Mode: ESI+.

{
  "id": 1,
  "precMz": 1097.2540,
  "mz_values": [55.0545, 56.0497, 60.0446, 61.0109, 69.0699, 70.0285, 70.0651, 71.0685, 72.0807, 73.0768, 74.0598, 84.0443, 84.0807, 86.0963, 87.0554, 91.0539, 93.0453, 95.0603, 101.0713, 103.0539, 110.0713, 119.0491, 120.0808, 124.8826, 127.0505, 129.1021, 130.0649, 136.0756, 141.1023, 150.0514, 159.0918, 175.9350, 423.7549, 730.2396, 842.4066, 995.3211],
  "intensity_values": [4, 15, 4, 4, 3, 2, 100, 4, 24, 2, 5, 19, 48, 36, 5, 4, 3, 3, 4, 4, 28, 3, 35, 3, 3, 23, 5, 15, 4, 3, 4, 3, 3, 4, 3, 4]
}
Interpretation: Fragments with one fitting formula: 110.0713 C5H8N3+, 87.0554 C3H7N2O+, 86.0963 C5H12N+, 84.0807 C5H10N+, 84.0443 C4H6NO+, 74.0598 C3H8NO+, 72.0807 C4H10N+, 70.0651 C4H8N+, 56.0497 C3H6N+. Possible markers: 110.0713 (histidine immonium), 86.0963 (leucine or isoleucine immonium), 84.0807 (lysine or pipecolate immonium). No formula scored well. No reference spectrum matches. Eluted at 5.0 min.

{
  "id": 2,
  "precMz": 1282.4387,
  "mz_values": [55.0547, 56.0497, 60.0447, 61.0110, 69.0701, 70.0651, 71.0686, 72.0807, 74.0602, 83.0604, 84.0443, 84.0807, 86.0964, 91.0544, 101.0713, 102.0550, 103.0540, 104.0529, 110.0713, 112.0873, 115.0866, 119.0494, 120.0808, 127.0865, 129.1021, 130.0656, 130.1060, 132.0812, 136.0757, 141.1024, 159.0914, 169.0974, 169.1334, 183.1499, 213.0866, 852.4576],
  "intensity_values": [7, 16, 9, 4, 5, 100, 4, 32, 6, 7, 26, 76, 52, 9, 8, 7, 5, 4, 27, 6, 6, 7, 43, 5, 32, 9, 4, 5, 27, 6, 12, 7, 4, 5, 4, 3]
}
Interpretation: Fragments with one fitting formula: 169.0974 C8H13N2O2+, 159.0914 C10H11N2+, 141.1024 C7H13N2O+, 130.0656 C9H8N+, 115.0866 C5H11N2O+, 112.0873 C5H10N3+, 110.0713 C5H8N3+, 103.0540 C8H7+, 102.0550 C4H8NO2+, 101.0713 C4H9N2O+, 91.0544 C7H7+, 86.0964 C5H12N+, 84.0807 C5H10N+, 84.0443 C4H6NO+, 83.0604 C4H7N2+, 74.0602 C3H8NO+, 72.0807 C4H10N+, 70.0651 C4H8N+, 69.0701 C5H9+, 60.0447 C2H6NO+, 56.0497 C3H6N+, 55.0547 C4H7+. Possible markers: 110.0713 (histidine immonium), 86.0964 (leucine or isoleucine immonium), 84.0807 (lysine or pipecolate immonium). No formula scored well. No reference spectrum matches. Eluted at 5.0 min.

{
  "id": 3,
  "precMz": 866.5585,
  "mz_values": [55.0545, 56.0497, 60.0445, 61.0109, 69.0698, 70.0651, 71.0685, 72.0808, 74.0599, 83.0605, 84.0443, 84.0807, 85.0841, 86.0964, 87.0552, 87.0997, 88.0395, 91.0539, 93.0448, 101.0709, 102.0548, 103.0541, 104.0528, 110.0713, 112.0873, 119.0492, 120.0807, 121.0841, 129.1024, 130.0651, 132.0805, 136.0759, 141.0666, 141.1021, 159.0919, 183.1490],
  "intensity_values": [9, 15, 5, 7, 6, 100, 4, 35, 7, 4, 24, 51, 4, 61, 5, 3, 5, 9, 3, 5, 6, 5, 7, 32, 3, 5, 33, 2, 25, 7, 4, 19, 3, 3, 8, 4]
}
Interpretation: Fragments with one fitting formula: 159.0919 C10H11N2+, 130.0651 C9H8N+, 110.0713 C5H8N3+, 102.0548 C4H8NO2+, 91.0539 C7H7+, 87.0552 C3H7N2O+, 86.0964 C5H12N+, 84.0807 C5H10N+, 84.0443 C4H6NO+, 74.0599 C3H8NO+, 72.0808 C4H10N+, 70.0651 C4H8N+, 69.0698 C5H9+, 60.0445 C2H6NO+, 56.0497 C3H6N+, 55.0545 C4H7+. Possible markers: 110.0713 (histidine immonium), 86.0964 (leucine or isoleucine immonium), 84.0807 (lysine or pipecolate immonium). No formula scored well. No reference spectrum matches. Eluted at 5.0 min.

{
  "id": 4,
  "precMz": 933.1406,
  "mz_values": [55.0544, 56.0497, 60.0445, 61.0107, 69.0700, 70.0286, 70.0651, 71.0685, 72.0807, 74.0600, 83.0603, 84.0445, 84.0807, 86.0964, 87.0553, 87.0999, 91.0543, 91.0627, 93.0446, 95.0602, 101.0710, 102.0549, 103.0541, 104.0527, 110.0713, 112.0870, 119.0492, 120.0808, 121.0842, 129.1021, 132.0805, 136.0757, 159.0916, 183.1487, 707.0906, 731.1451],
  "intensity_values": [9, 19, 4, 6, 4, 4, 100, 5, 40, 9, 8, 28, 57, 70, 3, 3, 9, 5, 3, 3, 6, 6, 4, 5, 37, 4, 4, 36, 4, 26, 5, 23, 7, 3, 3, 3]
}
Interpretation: Fragments with one fitting formula: 159.0916 C10H11N2+, 132.0805 C9H10N+, 110.0713 C5H8N3+, 102.0549 C4H8NO2+, 101.0710 C4H9N2O+, 91.0543 C7H7+, 86.0964 C5H12N+, 84.0807 C5H10N+, 84.0445 C4H6NO+, 83.0603 C4H7N2+, 74.0600 C3H8NO+, 72.0807 C4H10N+, 70.0651 C4H8N+, 56.0497 C3H6N+, 55.0544 C4H7+. Possible markers: 110.0713 (histidine immonium), 86.0964 (leucine or isoleucine immonium), 84.0807 (lysine or pipecolate immonium). No formula scored well. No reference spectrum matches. Eluted at 5.0 min.

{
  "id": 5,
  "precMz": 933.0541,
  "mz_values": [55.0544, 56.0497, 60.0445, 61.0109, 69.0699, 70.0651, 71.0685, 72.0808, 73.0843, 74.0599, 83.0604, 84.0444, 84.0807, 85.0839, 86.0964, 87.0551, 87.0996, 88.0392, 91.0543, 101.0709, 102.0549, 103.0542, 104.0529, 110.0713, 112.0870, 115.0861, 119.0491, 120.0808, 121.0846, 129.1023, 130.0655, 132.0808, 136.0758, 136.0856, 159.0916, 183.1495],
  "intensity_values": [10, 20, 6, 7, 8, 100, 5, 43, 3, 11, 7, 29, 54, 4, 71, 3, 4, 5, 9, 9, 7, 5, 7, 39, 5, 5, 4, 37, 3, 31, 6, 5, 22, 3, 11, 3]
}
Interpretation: Fragments with one fitting formula: 159.0916 C10H11N2+, 132.0808 C9H10N+, 130.0655 C9H8N+, 115.0861 C5H11N2O+, 110.0713 C5H8N3+, 103.0542 C8H7+, 102.0549 C4H8NO2+, 101.0709 C4H9N2O+, 91.0543 C7H7+, 88.0392 C3H6NO2+, 86.0964 C5H12N+, 84.0807 C5H10N+, 84.0444 C4H6NO+, 83.0604 C4H7N2+, 74.0599 C3H8NO+, 72.0808 C4H10N+, 70.0651 C4H8N+, 69.0699 C5H9+, 60.0445 C2H6NO+, 56.0497 C3H6N+, 55.0544 C4H7+. Possible markers: 110.0713 (histidine immonium), 86.0964 (leucine or isoleucine immonium), 84.0807 (lysine or pipecolate immonium). No formula scored well. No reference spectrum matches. Eluted at 5.0 min.

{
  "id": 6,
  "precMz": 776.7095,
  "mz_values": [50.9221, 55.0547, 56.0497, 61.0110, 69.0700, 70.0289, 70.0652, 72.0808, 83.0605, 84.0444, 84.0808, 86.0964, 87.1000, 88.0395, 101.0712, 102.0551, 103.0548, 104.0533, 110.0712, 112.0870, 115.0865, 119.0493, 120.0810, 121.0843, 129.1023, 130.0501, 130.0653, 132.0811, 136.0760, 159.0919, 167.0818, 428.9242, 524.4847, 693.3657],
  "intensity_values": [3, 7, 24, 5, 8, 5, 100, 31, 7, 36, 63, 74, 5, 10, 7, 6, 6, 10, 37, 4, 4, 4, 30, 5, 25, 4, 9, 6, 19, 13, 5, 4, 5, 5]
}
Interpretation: Fragments with one fitting formula: 159.0919 C10H11N2+, 132.0811 C9H10N+, 130.0653 C9H8N+, 110.0712 C5H8N3+, 102.0551 C4H8NO2+, 101.0712 C4H9N2O+, 88.0395 C3H6NO2+, 86.0964 C5H12N+, 84.0808 C5H10N+, 84.0444 C4H6NO+, 83.0605 C4H7N2+, 72.0808 C4H10N+, 70.0652 C4H8N+, 70.0289 C3H4NO+, 69.0700 C5H9+, 56.0497 C3H6N+, 55.0547 C4H7+. Possible markers: 110.0712 (histidine immonium), 86.0964 (leucine or isoleucine immonium), 84.0808 (lysine or pipecolate immonium). No formula scored well. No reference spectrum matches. Eluted at 5.0 min.

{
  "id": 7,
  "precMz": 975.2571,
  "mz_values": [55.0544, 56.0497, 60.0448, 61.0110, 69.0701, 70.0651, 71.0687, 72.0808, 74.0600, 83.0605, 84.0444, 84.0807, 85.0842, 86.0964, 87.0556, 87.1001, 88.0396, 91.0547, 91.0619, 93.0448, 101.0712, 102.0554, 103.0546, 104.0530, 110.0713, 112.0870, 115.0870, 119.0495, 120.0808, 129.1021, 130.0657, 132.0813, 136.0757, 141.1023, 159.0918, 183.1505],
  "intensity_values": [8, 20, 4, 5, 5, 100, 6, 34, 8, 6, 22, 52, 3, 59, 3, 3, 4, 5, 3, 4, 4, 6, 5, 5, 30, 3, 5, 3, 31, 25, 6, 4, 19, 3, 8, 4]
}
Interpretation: Fragments with one fitting formula: 159.0918 C10H11N2+, 110.0713 C5H8N3+, 102.0554 C4H8NO2+, 86.0964 C5H12N+, 84.0807 C5H10N+, 84.0444 C4H6NO+, 83.0605 C4H7N2+, 74.0600 C3H8NO+, 72.0808 C4H10N+, 70.0651 C4H8N+, 56.0497 C3H6N+, 55.0544 C4H7+. Possible markers: 110.0713 (histidine immonium), 86.0964 (leucine or isoleucine immonium), 84.0807 (lysine or pipecolate immonium). No formula scored well. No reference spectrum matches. Eluted at 5.0 min.

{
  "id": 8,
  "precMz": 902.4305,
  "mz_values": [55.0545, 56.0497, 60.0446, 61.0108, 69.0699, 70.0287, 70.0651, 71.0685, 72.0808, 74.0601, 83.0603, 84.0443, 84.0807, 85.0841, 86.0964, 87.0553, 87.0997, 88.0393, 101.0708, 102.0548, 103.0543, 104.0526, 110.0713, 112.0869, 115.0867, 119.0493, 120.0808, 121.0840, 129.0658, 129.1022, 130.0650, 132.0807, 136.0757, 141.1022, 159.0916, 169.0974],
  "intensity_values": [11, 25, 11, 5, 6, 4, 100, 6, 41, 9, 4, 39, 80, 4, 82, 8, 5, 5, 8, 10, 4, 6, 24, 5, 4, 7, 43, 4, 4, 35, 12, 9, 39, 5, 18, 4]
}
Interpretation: Fragments with one fitting formula: 159.0916 C10H11N2+, 141.1022 C7H13N2O+, 132.0807 C9H10N+, 130.0650 C9H8N+, 110.0713 C5H8N3+, 102.0548 C4H8NO2+, 101.0708 C4H9N2O+, 87.0553 C3H7N2O+, 86.0964 C5H12N+, 84.0807 C5H10N+, 84.0443 C4H6NO+, 74.0601 C3H8NO+, 72.0808 C4H10N+, 70.0651 C4H8N+, 69.0699 C5H9+, 60.0446 C2H6NO+, 56.0497 C3H6N+, 55.0545 C4H7+. Possible markers: 159.0916 (tryptophan immonium), 110.0713 (histidine immonium), 86.0964 (leucine or isoleucine immonium). No formula scored well. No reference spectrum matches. Eluted at 5.0 min.

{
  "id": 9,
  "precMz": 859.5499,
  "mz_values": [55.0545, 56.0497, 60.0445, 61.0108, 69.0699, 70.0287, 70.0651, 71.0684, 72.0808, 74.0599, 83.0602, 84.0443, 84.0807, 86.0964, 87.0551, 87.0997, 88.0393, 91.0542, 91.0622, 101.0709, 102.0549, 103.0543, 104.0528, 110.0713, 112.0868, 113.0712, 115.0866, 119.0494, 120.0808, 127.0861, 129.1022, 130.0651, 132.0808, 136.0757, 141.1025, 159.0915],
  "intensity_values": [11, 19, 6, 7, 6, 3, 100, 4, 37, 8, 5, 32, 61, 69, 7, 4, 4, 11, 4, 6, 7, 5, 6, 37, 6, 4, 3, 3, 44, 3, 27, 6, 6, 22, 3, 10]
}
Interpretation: Fragments with one fitting formula: 159.0915 C10H11N2+, 132.0808 C9H10N+, 130.0651 C9H8N+, 112.0868 C5H10N3+, 110.0713 C5H8N3+, 103.0543 C8H7+, 102.0549 C4H8NO2+, 101.0709 C4H9N2O+, 91.0542 C7H7+, 87.0551 C3H7N2O+, 86.0964 C5H12N+, 84.0807 C5H10N+, 84.0443 C4H6NO+, 83.0602 C4H7N2+, 74.0599 C3H8NO+, 72.0808 C4H10N+, 70.0651 C4H8N+, 69.0699 C5H9+, 60.0445 C2H6NO+, 56.0497 C3H6N+, 55.0545 C4H7+. Possible markers: 110.0713 (histidine immonium), 86.0964 (leucine or isoleucine immonium), 84.0807 (lysine or pipecolate immonium). No formula scored well. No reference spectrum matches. Eluted at 5.0 min.

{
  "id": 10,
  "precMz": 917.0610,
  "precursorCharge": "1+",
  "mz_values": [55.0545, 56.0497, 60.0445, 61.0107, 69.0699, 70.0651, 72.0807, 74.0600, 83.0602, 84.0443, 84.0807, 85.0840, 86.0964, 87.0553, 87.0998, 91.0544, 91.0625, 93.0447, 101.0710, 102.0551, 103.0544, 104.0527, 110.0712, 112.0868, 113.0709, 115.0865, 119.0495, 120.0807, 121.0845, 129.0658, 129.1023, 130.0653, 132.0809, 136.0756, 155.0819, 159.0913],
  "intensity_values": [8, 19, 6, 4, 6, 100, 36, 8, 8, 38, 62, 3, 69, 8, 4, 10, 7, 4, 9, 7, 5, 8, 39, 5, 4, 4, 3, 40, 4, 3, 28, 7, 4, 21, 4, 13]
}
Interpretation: Fragments with one fitting formula: 159.0913 C10H11N2+, 130.0653 C9H8N+, 110.0712 C5H8N3+, 102.0551 C4H8NO2+, 101.0710 C4H9N2O+, 91.0544 C7H7+, 87.0553 C3H7N2O+, 86.0964 C5H12N+, 84.0807 C5H10N+, 84.0443 C4H6NO+, 83.0602 C4H7N2+, 74.0600 C3H8NO+, 72.0807 C4H10N+, 70.0651 C4H8N+, 69.0699 C5H9+, 60.0445 C2H6NO+, 56.0497 C3H6N+, 55.0545 C4H7+. Possible markers: 110.0712 (histidine immonium), 86.0964 (leucine or isoleucine immonium), 84.0807 (lysine or pipecolate immonium). No formula scored well. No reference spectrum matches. Eluted at 5.1 min.

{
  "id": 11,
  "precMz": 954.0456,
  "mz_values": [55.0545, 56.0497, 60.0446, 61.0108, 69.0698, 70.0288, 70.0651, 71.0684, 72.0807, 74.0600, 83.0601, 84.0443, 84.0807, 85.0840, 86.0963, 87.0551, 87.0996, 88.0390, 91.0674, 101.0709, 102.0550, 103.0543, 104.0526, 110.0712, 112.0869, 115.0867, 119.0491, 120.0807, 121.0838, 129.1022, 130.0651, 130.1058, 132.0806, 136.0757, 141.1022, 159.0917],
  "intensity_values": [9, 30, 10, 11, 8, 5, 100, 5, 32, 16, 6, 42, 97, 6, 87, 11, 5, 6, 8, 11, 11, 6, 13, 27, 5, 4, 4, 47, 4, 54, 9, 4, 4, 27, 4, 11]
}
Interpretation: Fragments with one fitting formula: 159.0917 C10H11N2+, 130.0651 C9H8N+, 110.0712 C5H8N3+, 103.0543 C8H7+, 102.0550 C4H8NO2+, 101.0709 C4H9N2O+, 88.0390 C3H6NO2+, 87.0551 C3H7N2O+, 86.0963 C5H12N+, 84.0807 C5H10N+, 84.0443 C4H6NO+, 83.0601 C4H7N2+, 74.0600 C3H8NO+, 72.0807 C4H10N+, 70.0651 C4H8N+, 70.0288 C3H4NO+, 69.0698 C5H9+, 60.0446 C2H6NO+, 56.0497 C3H6N+, 55.0545 C4H7+. Possible markers: 110.0712 (histidine immonium), 86.0963 (leucine or isoleucine immonium), 84.0807 (lysine or pipecolate immonium). No formula scored well. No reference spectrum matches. Eluted at 5.1 min.

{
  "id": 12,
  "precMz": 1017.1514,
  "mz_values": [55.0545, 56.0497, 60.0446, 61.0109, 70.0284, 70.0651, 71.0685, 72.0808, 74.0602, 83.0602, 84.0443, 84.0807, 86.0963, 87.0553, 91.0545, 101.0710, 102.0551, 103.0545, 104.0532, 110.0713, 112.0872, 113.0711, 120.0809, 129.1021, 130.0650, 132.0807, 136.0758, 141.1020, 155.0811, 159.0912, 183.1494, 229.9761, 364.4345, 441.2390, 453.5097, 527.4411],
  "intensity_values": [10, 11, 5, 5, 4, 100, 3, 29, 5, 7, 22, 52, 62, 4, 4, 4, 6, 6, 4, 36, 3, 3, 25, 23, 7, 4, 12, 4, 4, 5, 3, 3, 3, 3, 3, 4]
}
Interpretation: Fragments with one fitting formula: 130.0650 C9H8N+, 110.0713 C5H8N3+, 103.0545 C8H7+, 102.0551 C4H8NO2+, 86.0963 C5H12N+, 84.0807 C5H10N+, 84.0443 C4H6NO+, 83.0602 C4H7N2+, 72.0808 C4H10N+, 70.0651 C4H8N+, 56.0497 C3H6N+, 55.0545 C4H7+. Possible markers: 110.0713 (histidine immonium), 86.0963 (leucine or isoleucine immonium), 84.0807 (lysine or pipecolate immonium). No formula scored well. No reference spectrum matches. Eluted at 5.1 min.

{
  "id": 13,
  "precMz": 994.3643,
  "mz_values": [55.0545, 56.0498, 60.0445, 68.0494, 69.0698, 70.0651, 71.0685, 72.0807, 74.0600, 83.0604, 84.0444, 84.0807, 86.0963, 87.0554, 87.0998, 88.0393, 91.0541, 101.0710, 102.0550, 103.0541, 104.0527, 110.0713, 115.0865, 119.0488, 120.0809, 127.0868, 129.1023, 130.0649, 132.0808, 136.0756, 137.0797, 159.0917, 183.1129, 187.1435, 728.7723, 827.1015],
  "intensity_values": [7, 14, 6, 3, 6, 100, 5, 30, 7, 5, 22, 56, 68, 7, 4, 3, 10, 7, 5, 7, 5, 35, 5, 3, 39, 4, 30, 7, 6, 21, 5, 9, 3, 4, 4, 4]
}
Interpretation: Fragments with one fitting formula: 159.0917 C10H11N2+, 132.0808 C9H10N+, 130.0649 C9H8N+, 115.0865 C5H11N2O+, 110.0713 C5H8N3+, 103.0541 C8H7+, 102.0550 C4H8NO2+, 101.0710 C4H9N2O+, 91.0541 C7H7+, 87.0554 C3H7N2O+, 86.0963 C5H12N+, 84.0807 C5H10N+, 84.0444 C4H6NO+, 83.0604 C4H7N2+, 74.0600 C3H8NO+, 72.0807 C4H10N+, 70.0651 C4H8N+, 69.0698 C5H9+, 60.0445 C2H6NO+, 56.0498 C3H6N+, 55.0545 C4H7+. Possible markers: 110.0713 (histidine immonium), 86.0963 (leucine or isoleucine immonium), 84.0807 (lysine or pipecolate immonium). No formula scored well. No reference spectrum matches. Eluted at 5.1 min.

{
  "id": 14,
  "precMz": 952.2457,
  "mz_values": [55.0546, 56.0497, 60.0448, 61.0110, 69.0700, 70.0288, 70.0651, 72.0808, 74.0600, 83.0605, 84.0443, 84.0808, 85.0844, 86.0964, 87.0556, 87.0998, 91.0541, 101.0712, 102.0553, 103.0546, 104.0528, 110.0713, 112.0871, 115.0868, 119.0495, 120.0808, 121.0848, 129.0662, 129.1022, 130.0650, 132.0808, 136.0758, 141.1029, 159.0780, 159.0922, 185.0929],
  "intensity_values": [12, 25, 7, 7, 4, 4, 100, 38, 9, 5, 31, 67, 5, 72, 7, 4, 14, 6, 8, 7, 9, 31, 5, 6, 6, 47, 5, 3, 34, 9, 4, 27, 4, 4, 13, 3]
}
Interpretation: Fragments with one fitting formula: 130.0650 C9H8N+, 115.0868 C5H11N2O+, 110.0713 C5H8N3+, 103.0546 C8H7+, 102.0553 C4H8NO2+, 101.0712 C4H9N2O+, 91.0541 C7H7+, 87.0556 C3H7N2O+, 86.0964 C5H12N+, 84.0808 C5H10N+, 84.0443 C4H6NO+, 83.0605 C4H7N2+, 74.0600 C3H8NO+, 72.0808 C4H10N+, 70.0651 C4H8N+, 60.0448 C2H6NO+, 56.0497 C3H6N+, 55.0546 C4H7+. Possible markers: 110.0713 (histidine immonium), 86.0964 (leucine or isoleucine immonium), 84.0808 (lysine or pipecolate immonium). No formula scored well. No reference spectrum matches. Eluted at 5.1 min.

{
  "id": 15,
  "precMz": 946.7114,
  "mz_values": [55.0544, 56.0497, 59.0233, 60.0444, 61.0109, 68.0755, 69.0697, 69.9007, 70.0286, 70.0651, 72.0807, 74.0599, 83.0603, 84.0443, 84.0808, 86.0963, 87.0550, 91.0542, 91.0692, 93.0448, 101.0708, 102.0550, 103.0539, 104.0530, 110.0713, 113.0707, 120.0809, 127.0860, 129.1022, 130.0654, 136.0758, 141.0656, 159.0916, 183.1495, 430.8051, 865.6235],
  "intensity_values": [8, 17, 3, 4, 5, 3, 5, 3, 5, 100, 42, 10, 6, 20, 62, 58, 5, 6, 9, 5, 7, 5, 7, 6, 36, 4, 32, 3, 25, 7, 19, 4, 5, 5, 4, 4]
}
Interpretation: Fragments with one fitting formula: 159.0916 C10H11N2+, 130.0654 C9H8N+, 110.0713 C5H8N3+, 103.0539 C8H7+, 101.0708 C4H9N2O+, 93.0448 C5H5N2+, 91.0542 C7H7+, 87.0550 C3H7N2O+, 86.0963 C5H12N+, 84.0808 C5H10N+, 84.0443 C4H6NO+, 83.0603 C4H7N2+, 74.0599 C3H8NO+, 72.0807 C4H10N+, 70.0651 C4H8N+, 56.0497 C3H6N+, 55.0544 C4H7+. Possible markers: 110.0713 (histidine immonium), 86.0963 (leucine or isoleucine immonium), 84.0808 (lysine or pipecolate immonium). No formula scored well. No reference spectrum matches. Eluted at 5.1 min.

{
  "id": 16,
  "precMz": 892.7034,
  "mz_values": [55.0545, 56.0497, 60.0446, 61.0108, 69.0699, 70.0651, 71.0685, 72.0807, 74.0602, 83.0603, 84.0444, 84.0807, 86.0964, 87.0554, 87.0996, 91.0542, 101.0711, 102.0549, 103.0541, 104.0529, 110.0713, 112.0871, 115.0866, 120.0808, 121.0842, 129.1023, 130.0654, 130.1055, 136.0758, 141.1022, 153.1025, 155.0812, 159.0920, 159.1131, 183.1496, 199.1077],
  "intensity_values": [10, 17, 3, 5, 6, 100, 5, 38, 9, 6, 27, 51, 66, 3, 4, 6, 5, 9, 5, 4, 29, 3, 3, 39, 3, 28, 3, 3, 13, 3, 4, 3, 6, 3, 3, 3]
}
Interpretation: Fragments with one fitting formula: 159.0920 C10H11N2+, 110.0713 C5H8N3+, 103.0541 C8H7+, 102.0549 C4H8NO2+, 101.0711 C4H9N2O+, 91.0542 C7H7+, 86.0964 C5H12N+, 84.0807 C5H10N+, 84.0444 C4H6NO+, 83.0603 C4H7N2+, 74.0602 C3H8NO+, 72.0807 C4H10N+, 70.0651 C4H8N+, 69.0699 C5H9+, 56.0497 C3H6N+, 55.0545 C4H7+. Possible markers: 110.0713 (histidine immonium), 86.0964 (leucine or isoleucine immonium), 84.0807 (lysine or pipecolate immonium). No formula scored well. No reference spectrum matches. Eluted at 5.1 min.

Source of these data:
Source: Mus musculus
MS platform: Q Exactive
Material: liver
Extract: 70% methanol
Project: BAAT knockout mouse metabolome
Keywords: Mouse, bile acid, BAAT
MassIVE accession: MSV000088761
